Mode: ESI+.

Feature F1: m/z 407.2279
69.0700 3
70.0655 100 C4H8N+
71.0689 2
72.0812 36 C4H10N+
74.0604 6 C3H8NO+
84.0447 3
86.0603 2
86.0966 93 C5H12N+
101.0713 3
102.0553 2
116.0709 4
120.0658 2
120.0807 9 C8H10N+
129.1021 3
130.0493 2
131.1181 16 C6H15N2O+
159.0765 13 C6H11N2O3+
166.0866 5 C9H12NO2+
171.1131 3
183.1493 15 C10H19N2O+
187.0718 8 C7H11N2O4+
199.1080 5 C9H15N2O3+
208.0975 4
211.1447 8 C11H19N2O2+
215.1407 4
217.1188 43 C9H17N2O4+
218.1219 3
225.1234 10 C11H17N2O3+
231.1126 3
241.1173 3
242.1501 22 C11H20N3O3+
276.1347 10 C14H18N3O3+
277.1192 7 C14H17N2O4+
294.1479 3
294.1796 4
312.1917 7 C15H26N3O4+ (C5H5NO lost)
Interpretation: Ion C20H31N4O5+, likely [M+H]+ of C20H30N4O5; structure open. This scan alone may not settle the call. (p = 0.79). Retention time: 258 s.
Candidates for C20H30N4O5 [M+H]+, with the chance of each: Ile-Gln-Phe, CCC(C)C(N)C(=O)NC(CCC(N)=O)C(=O)NC(Cc1ccccc1)C(=O)O 26%; Leu-Gln-Phe, CC(C)CC(N)C(=O)NC(CCC(N)=O)C(=O)NC(Cc1ccccc1)C(=O)O 8%; something else 66%

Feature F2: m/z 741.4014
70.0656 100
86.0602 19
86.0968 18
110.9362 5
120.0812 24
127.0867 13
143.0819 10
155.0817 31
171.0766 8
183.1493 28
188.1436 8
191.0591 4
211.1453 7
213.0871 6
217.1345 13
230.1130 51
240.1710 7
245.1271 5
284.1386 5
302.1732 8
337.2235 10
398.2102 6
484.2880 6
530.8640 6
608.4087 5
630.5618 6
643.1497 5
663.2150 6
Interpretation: By mass alone: 171.0766 C7H11N2O3+, 155.0817 C7H11N2O2+, 143.0819 C6H11N2O2+, 127.0867 C6H11N2O+, 120.0812 C8H10N+, 86.0968 C5H12N+, 86.0602 C4H8NO+, 70.0656 C4H8N+. Retention time: 294 s.

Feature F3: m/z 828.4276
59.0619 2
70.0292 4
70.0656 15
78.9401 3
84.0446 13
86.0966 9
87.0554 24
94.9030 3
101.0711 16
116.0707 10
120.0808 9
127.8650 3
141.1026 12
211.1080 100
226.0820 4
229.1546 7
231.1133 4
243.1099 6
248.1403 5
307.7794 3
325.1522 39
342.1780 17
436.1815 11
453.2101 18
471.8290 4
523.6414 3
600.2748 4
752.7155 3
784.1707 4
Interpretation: By mass alone: 141.1026 C7H13N2O+, 120.0808 C8H10N+, 116.0707 C5H10NO2+, 101.0711 C4H9N2O+, 87.0554 C3H7N2O+, 86.0966 C5H12N+, 84.0446 C4H6NO+, 70.0656 C4H8N+. Retention time: 404 s.

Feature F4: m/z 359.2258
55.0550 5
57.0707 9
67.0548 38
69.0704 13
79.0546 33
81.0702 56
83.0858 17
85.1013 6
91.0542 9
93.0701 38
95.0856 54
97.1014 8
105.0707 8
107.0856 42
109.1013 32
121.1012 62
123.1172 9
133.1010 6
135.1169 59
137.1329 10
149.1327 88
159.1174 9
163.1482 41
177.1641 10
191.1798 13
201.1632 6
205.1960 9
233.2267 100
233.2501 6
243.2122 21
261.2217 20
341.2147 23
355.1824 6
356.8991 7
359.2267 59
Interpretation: Neutral losses: H2O to 341.2147. Tentative formulas, best first: C19H35O4S+, score 0.63. If right, neutral C19H34O4S, [M+H]+. Assuming C19H35O4S+: main product ions: 341.2147 C19H33O3S+, 261.2217 C18H29O+, 233.2267 C17H29+, 205.1960 C15H25+, 191.1798 C14H23+, 177.1641 C13H21+, 163.1482 C12H19+, 159.1174 C12H15+, 149.1327 C11H17+, 137.1329 C10H17+, 135.1169 C10H15+, 133.1010 C10H13+, 123.1172 C9H15+, 121.1012 C9H13+, 109.1013 C8H13+, 107.0856 C8H11+, 105.0707 C8H9+, 97.1014 C7H13+, 95.0856 C7H11+, 93.0701 C7H9+, 91.0542 C7H7+, 85.1013 C6H13+, 83.0858 C6H11+, 81.0702 C6H9+, 79.0546 C6H7+, 69.0704 C5H9+, 67.0548 C5H7+, 57.0707 C4H9+, 55.0550 C4H7+. Retention time: 596 s.

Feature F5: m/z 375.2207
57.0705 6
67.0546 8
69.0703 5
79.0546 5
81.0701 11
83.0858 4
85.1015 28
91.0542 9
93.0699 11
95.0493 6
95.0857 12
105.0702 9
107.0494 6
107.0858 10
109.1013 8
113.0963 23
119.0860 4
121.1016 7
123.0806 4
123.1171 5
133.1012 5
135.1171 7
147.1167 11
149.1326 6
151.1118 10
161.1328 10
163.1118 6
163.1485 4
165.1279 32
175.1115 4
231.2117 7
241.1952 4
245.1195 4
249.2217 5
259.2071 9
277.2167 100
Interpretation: By mass alone: 165.1279 C11H17O+, 163.1118 C11H15O+, 161.1328 C12H17+, 151.1118 C10H15O+, 149.1326 C11H17+, 147.1167 C11H15+, 135.1171 C10H15+, 121.1016 C9H13+, 113.0963 C7H13O+, 109.1013 C8H13+, 107.0858 C8H11+, 107.0494 C7H7O+, 105.0702 C8H9+, 95.0857 C7H11+, 95.0493 C6H7O+, 93.0699 C7H9+, 91.0542 C7H7+, 85.1015 C6H13+, 81.0701 C6H9+, 79.0546 C6H7+, 67.0546 C5H7+. Tentative formulas, best first: C19H35O5S+, score 0.47. Retention time: 630 s.

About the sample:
Organism: Roseburia inulinivorans
MS platform: Q Exactive
This injection: setting: anaerobic culture; extract: methanol-water (4:1); medium: diluted BHI (5x) with added chemical compounds; method: C18 reverse phase, positive mode, Q Exactive; time: 120 h
Title: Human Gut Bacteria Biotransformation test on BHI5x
